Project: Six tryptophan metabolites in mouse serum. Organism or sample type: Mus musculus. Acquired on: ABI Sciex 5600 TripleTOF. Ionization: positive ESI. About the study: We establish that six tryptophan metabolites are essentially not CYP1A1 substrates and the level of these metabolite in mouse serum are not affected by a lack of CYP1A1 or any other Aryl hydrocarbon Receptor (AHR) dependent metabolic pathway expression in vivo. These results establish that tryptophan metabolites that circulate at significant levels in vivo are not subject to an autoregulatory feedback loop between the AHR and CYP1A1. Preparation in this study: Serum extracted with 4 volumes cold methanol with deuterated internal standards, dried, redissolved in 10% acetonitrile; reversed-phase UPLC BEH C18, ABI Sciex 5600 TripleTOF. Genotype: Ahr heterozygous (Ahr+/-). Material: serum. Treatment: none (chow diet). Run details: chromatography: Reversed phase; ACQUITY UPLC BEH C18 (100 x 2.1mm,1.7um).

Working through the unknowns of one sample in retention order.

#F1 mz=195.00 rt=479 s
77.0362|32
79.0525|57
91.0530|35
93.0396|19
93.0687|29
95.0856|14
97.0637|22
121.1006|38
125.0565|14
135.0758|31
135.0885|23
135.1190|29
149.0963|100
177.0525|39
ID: Unknown.

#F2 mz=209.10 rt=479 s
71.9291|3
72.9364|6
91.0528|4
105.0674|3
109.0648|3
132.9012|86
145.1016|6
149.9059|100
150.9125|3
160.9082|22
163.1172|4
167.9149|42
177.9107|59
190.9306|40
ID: Likely inorganic or metal-containing ion. Confidence 0.80.

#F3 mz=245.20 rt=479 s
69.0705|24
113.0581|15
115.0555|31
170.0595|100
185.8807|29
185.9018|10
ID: Likely inorganic or metal-containing ion. This scan alone may not settle the call. Confidence 0.78.

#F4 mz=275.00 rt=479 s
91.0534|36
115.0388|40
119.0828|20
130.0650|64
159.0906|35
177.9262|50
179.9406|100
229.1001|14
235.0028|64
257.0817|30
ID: Not annotated.

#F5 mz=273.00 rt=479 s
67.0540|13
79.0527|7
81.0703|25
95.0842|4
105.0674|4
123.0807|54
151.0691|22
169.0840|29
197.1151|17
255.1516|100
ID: By mass alone: 67.0540 C5H7+.

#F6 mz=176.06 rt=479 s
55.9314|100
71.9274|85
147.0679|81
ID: Likely inorganic or metal-containing ion. This scan alone may not settle the call. Confidence 0.78.

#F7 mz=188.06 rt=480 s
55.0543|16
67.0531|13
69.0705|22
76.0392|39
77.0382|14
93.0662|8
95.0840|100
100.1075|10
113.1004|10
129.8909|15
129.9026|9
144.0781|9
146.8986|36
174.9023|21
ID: Likely inorganic or metal-containing ion. This scan alone may not settle the call. Confidence 0.78.

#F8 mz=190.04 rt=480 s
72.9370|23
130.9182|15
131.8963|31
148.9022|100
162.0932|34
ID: Likely inorganic or metal-containing ion. This scan alone may not settle the call. Confidence 0.78.

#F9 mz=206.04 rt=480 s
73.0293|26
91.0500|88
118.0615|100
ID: Likely inorganic or metal-containing ion. This scan alone may not settle the call. Confidence 0.78.

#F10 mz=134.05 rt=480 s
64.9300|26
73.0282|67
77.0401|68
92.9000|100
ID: Likely inorganic or metal-containing ion. This scan alone may not settle the call. Confidence 0.78.

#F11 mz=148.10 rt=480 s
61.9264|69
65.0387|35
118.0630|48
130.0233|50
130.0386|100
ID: Likely inorganic or metal-containing ion. This scan alone may not settle the call. Confidence 0.78.

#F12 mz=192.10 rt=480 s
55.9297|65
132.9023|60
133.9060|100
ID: Likely inorganic or metal-containing ion. This scan alone may not settle the call. Confidence 0.78.

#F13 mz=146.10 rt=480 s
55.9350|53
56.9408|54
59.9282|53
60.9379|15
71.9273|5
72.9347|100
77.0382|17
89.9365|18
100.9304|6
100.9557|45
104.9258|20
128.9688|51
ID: Likely inorganic or metal-containing ion. Confidence 0.80.

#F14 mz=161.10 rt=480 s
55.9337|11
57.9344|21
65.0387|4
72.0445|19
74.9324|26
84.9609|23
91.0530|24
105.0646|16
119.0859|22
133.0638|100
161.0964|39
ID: Likely inorganic or metal-containing ion. This scan alone may not settle the call. Confidence 0.78.

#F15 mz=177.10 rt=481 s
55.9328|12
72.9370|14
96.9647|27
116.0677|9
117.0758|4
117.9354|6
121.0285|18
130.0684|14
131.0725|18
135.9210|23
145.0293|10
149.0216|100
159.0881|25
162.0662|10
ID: Likely inorganic or metal-containing ion. This scan alone may not settle the call. Confidence 0.78.
